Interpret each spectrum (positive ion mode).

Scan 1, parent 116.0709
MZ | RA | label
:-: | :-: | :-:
55.0549 | 111 | C4H7+
58.0658 | 48 | C3H8N+
59.0498 | 46 | C3H7O+
59.0736 | 37 | 
68.0501 | 44 | C4H6N+
69.0341 | 44 | C4H5O+
69.0704 | 75 | 
70.0657 | 999 | C4H8N+
71.0496 | 34 | 
71.0690 | 46 | 
72.0813 | 934 | C4H10N+
72.9377 | 116 | 
73.9381 | 58 | 
74.0242 | 93 | C2H4NO2+
74.9382 | 87 | 
86.0604 | 84 | C4H8NO+
87.0444 | 71 | C4H7O2+
90.9480 | 32 | 
113.9637 | 42 | 
114.0550 | 97 | 
114.0662 | 53 | 
114.0915 | 449 | 
116.0707 | 243 | C5H10NO2+ precursor
Interpretation: Ion C5H10NO2+, likely [M+H]+ of C5H9NO2; structure open. Estimated probability 0.84. RT 93 s.
Structure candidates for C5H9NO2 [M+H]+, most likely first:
  Allylglycine, C=CCC(N)C(=O)O (0.06)
  Proline, O=C(O)C1CCCN1 (0.06)
  other (0.88)

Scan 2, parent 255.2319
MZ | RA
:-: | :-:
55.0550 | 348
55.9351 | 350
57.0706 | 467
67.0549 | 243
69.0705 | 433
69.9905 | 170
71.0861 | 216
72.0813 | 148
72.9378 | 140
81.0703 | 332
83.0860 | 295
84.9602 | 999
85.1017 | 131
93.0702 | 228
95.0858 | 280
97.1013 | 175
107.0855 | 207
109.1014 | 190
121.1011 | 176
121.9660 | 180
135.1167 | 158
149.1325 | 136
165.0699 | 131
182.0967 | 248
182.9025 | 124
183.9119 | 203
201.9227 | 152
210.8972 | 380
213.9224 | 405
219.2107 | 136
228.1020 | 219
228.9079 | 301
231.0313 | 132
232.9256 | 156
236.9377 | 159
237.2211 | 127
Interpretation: Composition C16H31O2+; not identified further. Much of the strong signal is not assigned to this ion. RT 94 s.

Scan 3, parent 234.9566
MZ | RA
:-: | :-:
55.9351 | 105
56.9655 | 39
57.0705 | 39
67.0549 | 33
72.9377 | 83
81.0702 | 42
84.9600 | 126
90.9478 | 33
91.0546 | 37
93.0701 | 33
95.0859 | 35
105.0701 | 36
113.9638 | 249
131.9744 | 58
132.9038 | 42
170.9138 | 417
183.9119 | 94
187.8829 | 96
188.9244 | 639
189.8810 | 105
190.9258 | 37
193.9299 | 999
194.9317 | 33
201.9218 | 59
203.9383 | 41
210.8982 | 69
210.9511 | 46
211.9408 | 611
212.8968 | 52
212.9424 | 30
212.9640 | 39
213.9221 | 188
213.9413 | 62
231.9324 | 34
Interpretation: Reads as inorganic or metal-containing ion. Estimated probability 0.80. RT 93 s.

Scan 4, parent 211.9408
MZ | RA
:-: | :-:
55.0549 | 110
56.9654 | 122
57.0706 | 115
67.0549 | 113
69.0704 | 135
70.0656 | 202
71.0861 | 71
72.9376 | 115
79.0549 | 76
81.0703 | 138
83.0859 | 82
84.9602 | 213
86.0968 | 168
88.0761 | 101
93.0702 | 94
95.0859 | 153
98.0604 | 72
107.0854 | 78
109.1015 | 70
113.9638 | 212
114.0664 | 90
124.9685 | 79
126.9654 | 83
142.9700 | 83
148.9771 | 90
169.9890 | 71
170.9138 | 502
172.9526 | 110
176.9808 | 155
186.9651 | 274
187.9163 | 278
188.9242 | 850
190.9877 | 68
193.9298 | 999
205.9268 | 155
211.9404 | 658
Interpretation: Losses from the precursor: H2O to 193.9298, H3PO4 to 113.9638. RT 93 s.

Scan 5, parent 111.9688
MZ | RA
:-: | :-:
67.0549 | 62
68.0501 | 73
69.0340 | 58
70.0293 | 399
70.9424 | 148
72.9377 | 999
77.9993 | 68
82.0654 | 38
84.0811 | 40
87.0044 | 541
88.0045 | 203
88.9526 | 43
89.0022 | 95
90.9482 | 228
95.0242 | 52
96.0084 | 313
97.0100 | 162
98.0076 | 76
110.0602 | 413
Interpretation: No confident match or formula. RT 96 s.

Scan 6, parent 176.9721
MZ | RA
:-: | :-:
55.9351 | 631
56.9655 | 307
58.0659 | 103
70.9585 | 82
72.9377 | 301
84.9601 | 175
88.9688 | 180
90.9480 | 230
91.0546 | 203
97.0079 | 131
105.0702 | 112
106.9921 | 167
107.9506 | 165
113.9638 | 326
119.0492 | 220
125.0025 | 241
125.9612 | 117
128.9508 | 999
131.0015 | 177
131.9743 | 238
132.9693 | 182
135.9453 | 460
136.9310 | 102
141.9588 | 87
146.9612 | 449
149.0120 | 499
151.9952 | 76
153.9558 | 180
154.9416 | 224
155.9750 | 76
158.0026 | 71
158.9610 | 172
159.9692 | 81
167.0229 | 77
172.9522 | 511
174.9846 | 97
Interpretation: Reads as iron adduct ion (FeC4H6N2ONa+). Estimated probability 0.92. RT 95 s.

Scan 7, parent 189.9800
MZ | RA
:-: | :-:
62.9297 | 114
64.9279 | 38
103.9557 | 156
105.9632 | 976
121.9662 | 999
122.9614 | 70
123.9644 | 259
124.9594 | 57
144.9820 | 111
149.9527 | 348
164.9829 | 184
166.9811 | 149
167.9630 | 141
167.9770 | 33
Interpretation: Reads as inorganic or metal-containing ion. Estimated probability 0.80. RT 93 s.

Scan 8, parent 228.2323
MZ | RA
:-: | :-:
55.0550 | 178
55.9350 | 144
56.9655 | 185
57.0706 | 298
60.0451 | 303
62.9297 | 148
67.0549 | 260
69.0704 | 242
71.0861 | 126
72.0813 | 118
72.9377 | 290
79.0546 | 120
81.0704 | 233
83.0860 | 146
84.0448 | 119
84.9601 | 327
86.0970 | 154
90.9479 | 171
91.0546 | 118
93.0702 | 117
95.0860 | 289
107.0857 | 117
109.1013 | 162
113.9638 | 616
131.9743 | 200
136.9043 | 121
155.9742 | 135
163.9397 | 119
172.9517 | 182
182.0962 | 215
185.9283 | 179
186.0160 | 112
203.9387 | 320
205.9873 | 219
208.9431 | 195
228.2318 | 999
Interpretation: Tentative composition C14H30NO+. RT 94 s.

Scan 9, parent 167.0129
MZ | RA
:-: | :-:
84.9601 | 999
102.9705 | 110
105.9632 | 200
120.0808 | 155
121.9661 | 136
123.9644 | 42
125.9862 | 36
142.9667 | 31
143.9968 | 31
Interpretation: Reads as inorganic or metal-containing ion. Estimated probability 0.80. RT 93 s.

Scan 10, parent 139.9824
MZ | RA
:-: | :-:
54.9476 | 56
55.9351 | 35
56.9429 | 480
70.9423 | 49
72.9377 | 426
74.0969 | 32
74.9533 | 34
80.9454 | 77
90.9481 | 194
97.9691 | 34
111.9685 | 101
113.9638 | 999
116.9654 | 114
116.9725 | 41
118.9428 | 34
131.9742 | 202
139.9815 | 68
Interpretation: Reads as inorganic or metal-containing ion. Estimated probability 0.80. RT 95 s.

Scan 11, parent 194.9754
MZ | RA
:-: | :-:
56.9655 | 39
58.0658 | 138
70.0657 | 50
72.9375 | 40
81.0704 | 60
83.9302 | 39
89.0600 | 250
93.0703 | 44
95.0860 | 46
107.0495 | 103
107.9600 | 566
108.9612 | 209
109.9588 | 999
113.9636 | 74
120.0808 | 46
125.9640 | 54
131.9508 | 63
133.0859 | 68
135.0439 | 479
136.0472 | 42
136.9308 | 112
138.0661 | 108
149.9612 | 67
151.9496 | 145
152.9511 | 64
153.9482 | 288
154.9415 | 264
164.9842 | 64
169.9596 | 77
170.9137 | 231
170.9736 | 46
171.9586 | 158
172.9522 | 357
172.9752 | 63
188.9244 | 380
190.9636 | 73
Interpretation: Reads as inorganic or metal-containing ion. Estimated probability 0.80. RT 95 s.

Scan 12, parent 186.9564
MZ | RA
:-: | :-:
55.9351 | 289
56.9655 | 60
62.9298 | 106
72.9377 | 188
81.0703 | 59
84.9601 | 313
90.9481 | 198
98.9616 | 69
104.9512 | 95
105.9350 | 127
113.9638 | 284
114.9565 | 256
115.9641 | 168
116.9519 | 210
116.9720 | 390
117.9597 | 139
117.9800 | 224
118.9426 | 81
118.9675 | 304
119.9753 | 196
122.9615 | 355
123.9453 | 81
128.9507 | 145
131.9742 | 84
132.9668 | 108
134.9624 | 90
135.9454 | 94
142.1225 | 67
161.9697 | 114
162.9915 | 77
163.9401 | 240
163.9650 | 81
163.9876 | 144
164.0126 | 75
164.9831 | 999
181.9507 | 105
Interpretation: Reads as inorganic or metal-containing ion. Estimated probability 0.80. RT 96 s.

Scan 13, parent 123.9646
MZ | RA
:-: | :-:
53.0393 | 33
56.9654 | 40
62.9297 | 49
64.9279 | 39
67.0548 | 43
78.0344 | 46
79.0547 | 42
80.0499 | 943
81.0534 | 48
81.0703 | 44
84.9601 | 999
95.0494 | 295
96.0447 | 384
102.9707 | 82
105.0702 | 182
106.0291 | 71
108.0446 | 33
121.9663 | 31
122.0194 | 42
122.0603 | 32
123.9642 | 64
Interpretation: Not annotated. RT 94 s.

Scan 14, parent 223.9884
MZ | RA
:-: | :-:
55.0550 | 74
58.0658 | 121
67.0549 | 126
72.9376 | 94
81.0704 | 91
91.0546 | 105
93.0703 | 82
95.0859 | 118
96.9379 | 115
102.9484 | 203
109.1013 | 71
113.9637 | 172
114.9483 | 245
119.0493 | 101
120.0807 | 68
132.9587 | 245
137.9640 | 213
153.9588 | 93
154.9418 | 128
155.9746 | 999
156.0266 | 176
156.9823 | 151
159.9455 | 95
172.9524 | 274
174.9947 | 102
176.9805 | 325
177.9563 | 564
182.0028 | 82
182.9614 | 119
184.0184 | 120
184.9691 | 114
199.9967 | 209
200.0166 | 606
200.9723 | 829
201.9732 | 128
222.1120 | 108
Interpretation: Reads as inorganic or metal-containing ion. A better scan would help confirm this. Estimated probability 0.78. RT 93 s.

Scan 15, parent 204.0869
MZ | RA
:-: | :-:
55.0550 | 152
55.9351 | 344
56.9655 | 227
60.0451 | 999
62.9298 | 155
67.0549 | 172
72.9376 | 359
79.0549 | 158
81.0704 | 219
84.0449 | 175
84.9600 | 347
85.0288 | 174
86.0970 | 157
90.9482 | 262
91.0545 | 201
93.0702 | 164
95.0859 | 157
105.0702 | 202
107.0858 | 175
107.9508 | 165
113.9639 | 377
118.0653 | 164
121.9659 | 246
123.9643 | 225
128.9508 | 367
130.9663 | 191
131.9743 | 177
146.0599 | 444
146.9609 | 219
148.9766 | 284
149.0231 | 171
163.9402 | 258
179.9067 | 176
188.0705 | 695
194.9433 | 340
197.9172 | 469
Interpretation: Composition C8H14NO5+; not identified further. A better scan would help confirm this. Much of the strong signal is not assigned to this ion. RT 95 s.

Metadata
Instrument: Q Exactive Plus
Preparation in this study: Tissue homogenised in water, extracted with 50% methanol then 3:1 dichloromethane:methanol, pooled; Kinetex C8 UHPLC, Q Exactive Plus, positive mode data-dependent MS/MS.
Run type: pooled QC
Method: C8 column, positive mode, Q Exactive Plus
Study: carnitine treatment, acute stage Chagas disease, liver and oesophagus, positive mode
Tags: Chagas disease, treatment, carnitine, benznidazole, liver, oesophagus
